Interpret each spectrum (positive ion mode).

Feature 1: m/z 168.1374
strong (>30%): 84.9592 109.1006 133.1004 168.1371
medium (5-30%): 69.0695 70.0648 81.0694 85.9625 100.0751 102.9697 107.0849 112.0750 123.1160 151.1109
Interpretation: Likely formula C10H17NO ([M+H]+, ion C10H18NO+). (p = 0.82). tR 507 s.
Annotated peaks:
  m/z 69.0695 C5H9+ (C5H9NO lost)
  m/z 70.0648 C4H8N+ (C6H10O lost)
  m/z 81.0694 C6H9+ (C4H9NO lost)
  m/z 100.0751 C5H10NO+ (C5H8 lost)
  m/z 107.0849 C8H11+ (C2H7NO lost)
  m/z 109.1006 C8H13+ (C2H5NO lost)
  m/z 112.0750 C6H10NO+ (C4H8 lost)
  m/z 123.1160 C9H15+ (CH3NO lost)
  m/z 133.1004 C10H13+ (H2O + NH3 lost)
  m/z 151.1109 C10H15O+ (NH3 lost)
  m/z 168.1371 precursor

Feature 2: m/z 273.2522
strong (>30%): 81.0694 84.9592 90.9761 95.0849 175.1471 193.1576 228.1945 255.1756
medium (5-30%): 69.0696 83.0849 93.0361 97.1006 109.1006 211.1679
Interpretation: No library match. Formula: undetermined. Losses from the precursor: C2H7N to 228.1945. Low-mass fragments fit 97.1006 C7H13+, 83.0849 C6H11+, 69.0696 C5H9+. tR 511 s.

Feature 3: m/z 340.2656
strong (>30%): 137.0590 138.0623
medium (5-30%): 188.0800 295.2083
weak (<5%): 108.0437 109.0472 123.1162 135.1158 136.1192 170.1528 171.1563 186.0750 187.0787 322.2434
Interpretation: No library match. Formula: undetermined. Losses from the precursor: C2H7N to 295.2083. Low-mass fragments fit 137.0590 C8H9O2+. tR 520 s.

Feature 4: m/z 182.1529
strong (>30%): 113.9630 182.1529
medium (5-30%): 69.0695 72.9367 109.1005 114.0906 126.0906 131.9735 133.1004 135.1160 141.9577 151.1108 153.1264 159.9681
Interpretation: Likely formula C11H19NO ([M+H]+, ion C11H20NO+). (p = 0.84). tR 525 s.
Annotated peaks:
  m/z 69.0695 C5H9+ (C6H11NO lost)
  m/z 109.1005 C8H13+ (C3H7NO lost)
  m/z 114.0906 C6H12NO+ (C5H8 lost)
  m/z 126.0906 C7H12NO+ (C4H8 lost)
  m/z 133.1004 C10H13+ (CH7NO lost)
  m/z 135.1160 C10H15+ (CH5NO lost)
  m/z 151.1108 C10H15O+ (CH5N lost)
  m/z 153.1264 C10H17O+ (CH3N lost)
  m/z 182.1529 precursor

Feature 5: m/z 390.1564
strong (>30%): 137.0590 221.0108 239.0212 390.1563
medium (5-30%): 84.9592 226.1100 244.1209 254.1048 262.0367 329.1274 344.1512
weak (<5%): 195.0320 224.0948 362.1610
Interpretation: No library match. Formula: undetermined. Losses from the precursor: CH2O2 to 344.1512. Low-mass fragments fit 137.0590 C8H9O2+. tR 528 s.

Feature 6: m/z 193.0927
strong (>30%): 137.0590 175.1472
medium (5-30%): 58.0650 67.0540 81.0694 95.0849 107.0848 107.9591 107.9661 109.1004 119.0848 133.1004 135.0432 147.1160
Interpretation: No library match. Formula: undetermined. Low-mass fragments fit 147.1160 C11H15+, 133.1004 C10H13+, 119.0848 C9H11+, 95.0849 C7H11+, 81.0694 C6H9+, 67.0540 C5H7+, 58.0650 C3H8N+. tR 529 s.

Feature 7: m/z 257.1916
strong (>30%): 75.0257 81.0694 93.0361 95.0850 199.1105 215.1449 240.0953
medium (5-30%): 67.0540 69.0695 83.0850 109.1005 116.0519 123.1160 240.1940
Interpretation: Reads as aluminium adduct ion (AlC13H28NO2+). (p = 0.63). tR 533 s.

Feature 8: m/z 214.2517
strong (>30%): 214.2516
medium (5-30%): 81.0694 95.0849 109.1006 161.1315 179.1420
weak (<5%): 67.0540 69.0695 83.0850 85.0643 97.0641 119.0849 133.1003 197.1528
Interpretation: Best ion formula, uncertain: C14H32N+. tR 539 s.

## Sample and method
Method: laboratory 30
Run type: pooled QC
Dataset: DOM LC-MS/MS Interlab Comparison 2020 COMPILED Dataset
